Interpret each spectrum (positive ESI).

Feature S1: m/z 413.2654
130.1084(3) 145.0892(2) 171.0088(7) 186.7738(3) 189.2123(8) 251.3057(3) 257.2763(2) 267.2035(3) 269.2148(5) 283.0807(2) 301.1799(100) [C19H25O3+] 302.2724(14) 310.3643(2) 324.2788(2) 342.8539(2) 353.3312(14) 355.2350(4) 381.1231(2) 394.8916(7) 403.6715(4) 404.4226(4)
Interpretation: Best ion formula, uncertain: C24H38NaO4+. Likely class: Phenol esters. It comes off at 2055 s.

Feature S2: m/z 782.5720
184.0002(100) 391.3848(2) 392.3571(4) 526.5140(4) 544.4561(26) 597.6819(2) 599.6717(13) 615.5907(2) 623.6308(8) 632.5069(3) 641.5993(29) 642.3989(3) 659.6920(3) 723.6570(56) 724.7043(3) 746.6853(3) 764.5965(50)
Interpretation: Best ion formula, uncertain: C44H81NO8P+. A better scan would help confirm this. It comes off at 2075 s.

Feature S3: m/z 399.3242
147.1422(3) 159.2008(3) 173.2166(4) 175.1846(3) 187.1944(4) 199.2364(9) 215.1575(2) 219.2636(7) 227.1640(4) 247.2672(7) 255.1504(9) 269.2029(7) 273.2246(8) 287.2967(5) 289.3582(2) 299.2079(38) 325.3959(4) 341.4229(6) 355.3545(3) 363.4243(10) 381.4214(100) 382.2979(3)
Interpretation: Composition C27H43O2+; not identified further. A better scan would help confirm this. Much of the strong signal is not assigned to this ion. It comes off at 2076 s.

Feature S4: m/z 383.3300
175.1225(10) 177.1151(6) 187.0669(5) 189.1724(11) 203.1178(9) 217.2484(7) 229.2444(7) 245.2598(10) 251.2452(8) 257.2222(13) 267.2150(6) 269.1961(10) 271.1716(10) 295.3259(6) 298.1221(7) 317.3643(6) 323.2231(28) 337.3597(9) 341.2211(5) 353.2809(8) 365.3203(100) [C27H41+] 366.3464(13)
Interpretation: Best ion formula, uncertain: C27H43O+. It comes off at 2080 s.
Structure candidates, most likely first: CC(C)CCCC(C)C1CCC2C3=CC=C4CC(O)CCC4(C)C3=CCC21C as [M+H]+ 0.07; cholesta-5,7-dien-3beta,25-diol, CC(CCCC(C)(C)O)C1CCC2C3=CC=C4CC(O)CCC4(C)C3CCC21C as [M+H-H2O]+ 0.04; none of these 0.89

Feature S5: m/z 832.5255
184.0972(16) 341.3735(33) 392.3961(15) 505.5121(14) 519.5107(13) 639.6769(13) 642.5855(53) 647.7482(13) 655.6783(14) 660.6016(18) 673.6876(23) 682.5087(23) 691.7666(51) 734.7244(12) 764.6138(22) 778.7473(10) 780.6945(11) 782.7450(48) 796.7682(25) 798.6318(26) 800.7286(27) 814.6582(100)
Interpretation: Best ion formula, uncertain: C43H79NO12P+. A better scan would help confirm this. Much of the strong signal is not assigned to this ion. It comes off at 2084 s.

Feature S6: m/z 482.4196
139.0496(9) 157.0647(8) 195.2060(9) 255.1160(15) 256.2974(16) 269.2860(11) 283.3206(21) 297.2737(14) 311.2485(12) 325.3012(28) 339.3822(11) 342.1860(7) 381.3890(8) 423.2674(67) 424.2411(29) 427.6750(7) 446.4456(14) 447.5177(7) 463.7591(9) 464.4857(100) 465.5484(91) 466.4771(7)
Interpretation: Losses from the precursor: HCl to 446.4456. Small ions: 139.0496 C6H7N2O2+. It comes off at 2089 s.

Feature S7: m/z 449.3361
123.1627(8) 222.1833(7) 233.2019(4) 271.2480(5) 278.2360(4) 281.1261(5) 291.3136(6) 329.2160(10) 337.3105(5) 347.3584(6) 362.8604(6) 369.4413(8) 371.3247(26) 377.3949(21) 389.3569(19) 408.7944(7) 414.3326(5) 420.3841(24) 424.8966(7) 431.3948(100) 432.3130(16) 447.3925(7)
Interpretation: Best ion formula, uncertain: C26H45N2O4+. Much of the strong signal is not assigned to this ion. It comes off at 2091 s.

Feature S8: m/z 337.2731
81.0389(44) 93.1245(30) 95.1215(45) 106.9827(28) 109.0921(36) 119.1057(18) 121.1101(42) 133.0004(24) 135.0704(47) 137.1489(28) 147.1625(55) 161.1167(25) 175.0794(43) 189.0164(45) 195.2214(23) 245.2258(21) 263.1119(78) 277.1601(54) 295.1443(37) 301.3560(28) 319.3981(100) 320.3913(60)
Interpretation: Composition C21H37O3+; not identified further. A better scan would help confirm this. Much of the strong signal is not assigned to this ion. It comes off at 2106 s.

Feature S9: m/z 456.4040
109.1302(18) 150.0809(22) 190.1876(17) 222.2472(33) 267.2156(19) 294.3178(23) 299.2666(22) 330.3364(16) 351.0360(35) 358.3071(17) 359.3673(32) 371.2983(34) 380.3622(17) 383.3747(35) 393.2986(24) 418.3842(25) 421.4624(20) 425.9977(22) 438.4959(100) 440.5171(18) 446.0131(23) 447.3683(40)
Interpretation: Best ion formula, uncertain: C27H54NO4+. Much of the strong signal is not assigned to this ion. It comes off at 2116 s.

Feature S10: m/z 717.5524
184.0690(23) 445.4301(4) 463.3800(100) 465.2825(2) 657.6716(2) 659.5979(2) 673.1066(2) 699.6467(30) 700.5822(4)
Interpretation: Formula candidates: C39H78N2O7P+, score 0.11. It comes off at 2140 s.

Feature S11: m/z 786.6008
184.0162(100) [C7H7NO3P+] 339.3743(2) 399.4133(4) 483.5484(3) 490.3972(4) 504.7447(3) 601.6450(30) 645.5920(16) [C39H82O4P+] 662.5090(3) 663.6344(4) 688.7133(6) 689.5635(2) 710.2843(2) 725.6780(4) 726.7360(5) 727.7266(4) 743.6659(2) 768.7722(34) 769.8041(6)
Interpretation: Best ion formula, uncertain: C44H85NO8P+. A better scan would help confirm this. It comes off at 2149 s.

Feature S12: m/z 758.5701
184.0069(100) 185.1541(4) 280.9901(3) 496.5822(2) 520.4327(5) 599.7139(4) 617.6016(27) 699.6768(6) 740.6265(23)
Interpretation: Best ion formula, uncertain: C42H81NO8P+. It comes off at 2156 s.

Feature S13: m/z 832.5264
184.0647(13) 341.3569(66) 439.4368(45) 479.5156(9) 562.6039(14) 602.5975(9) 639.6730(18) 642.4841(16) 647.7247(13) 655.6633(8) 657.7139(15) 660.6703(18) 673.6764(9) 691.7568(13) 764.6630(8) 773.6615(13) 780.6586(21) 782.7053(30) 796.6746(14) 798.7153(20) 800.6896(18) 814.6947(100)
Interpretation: Best ion formula, uncertain: C43H79NO12P+. A better scan would help confirm this. Much of the strong signal is not assigned to this ion. It comes off at 2178 s.

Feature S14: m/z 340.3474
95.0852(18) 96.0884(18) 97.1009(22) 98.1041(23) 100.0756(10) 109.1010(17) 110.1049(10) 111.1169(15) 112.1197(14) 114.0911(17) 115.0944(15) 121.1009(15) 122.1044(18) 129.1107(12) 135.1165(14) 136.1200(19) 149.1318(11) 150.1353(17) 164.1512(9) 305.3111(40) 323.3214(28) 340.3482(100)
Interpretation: Losses from the precursor: NH3 to 323.3214, H2O + NH3 to 305.3111. Small ions: 135.1165 C10H15+, 121.1009 C9H13+, 111.1169 C8H15+, 109.1010 C8H13+, 100.0756 C5H10NO+, 97.1009 C7H13+, 95.0852 C7H11+. It comes off at 2238 s.

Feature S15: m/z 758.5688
183.9993(100) [C3H7NO6P+] 185.0043(7) 186.0883(2) 496.4841(2) 518.3795(5) 599.6749(5) 617.6479(21) 740.6699(29)
Interpretation: Best ion formula, uncertain: C42H81NO8P+. It comes off at 2254 s.

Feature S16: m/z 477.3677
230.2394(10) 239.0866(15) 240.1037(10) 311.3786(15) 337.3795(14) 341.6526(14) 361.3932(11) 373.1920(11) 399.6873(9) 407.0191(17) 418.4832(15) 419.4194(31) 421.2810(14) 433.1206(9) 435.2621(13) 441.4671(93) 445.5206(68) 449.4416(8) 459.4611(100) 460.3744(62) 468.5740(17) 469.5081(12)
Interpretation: Unassigned. It comes off at 2262 s.

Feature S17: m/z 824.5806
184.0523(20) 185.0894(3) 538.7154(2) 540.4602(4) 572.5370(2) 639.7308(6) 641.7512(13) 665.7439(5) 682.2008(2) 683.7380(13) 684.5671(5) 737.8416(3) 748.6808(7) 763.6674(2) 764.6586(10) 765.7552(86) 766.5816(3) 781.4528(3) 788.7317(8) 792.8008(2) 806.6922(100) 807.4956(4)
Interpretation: Best ion formula, uncertain: C46H83NO9P+. A better scan would help confirm this. Much of the strong signal is not assigned to this ion. It comes off at 2303 s.

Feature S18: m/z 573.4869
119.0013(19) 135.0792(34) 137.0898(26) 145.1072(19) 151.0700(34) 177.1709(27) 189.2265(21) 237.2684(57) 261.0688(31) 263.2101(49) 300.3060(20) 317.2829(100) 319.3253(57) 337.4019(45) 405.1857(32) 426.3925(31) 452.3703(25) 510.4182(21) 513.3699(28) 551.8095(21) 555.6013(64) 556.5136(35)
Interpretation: Best ion formula, uncertain: C37H65O4+. It comes off at 2312 s.

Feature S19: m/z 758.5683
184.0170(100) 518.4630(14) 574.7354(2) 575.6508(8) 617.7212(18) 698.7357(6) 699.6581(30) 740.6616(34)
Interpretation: Best ion formula, uncertain: C42H81NO8P+. It comes off at 2316 s.

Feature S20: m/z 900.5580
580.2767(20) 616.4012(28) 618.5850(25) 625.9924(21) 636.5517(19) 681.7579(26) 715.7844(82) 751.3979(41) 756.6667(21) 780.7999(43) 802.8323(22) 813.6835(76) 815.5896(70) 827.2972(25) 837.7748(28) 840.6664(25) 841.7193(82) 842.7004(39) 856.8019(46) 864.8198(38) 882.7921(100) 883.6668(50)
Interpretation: Best ion formula, uncertain: C47H83NO13P+. Another ion of the same compound would help confirm this. Much of the strong signal is not assigned to this ion. It comes off at 2342 s.

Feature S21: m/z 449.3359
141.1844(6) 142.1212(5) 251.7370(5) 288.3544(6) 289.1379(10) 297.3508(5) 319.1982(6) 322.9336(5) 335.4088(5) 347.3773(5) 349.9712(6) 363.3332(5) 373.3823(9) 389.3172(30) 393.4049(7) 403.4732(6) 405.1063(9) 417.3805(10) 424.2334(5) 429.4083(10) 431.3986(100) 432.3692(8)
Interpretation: Best ion formula, uncertain: C26H45N2O4+. Much of the strong signal is not assigned to this ion. It comes off at 2370 s.

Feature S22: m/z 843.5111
337.2767(3) 359.3242(3) 407.3510(8) 409.3931(10) 439.5109(3) 457.2659(49) 459.4141(12) [C29H56NaO2+] 487.3613(3) 489.4802(4) 505.3908(36) 507.3297(100) 658.8231(3) 702.6937(2) 743.6790(6) 756.7358(3) 783.6780(3) 825.6579(31)
Interpretation: Best ion formula, uncertain: C46H77NaO10P+. It comes off at 2401 s.

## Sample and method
Organism: Papio anubis
Instrument: LTQ Orbitrap Velos (Thermo Scientific)
Material: fetal cardiac tissue
Dataset: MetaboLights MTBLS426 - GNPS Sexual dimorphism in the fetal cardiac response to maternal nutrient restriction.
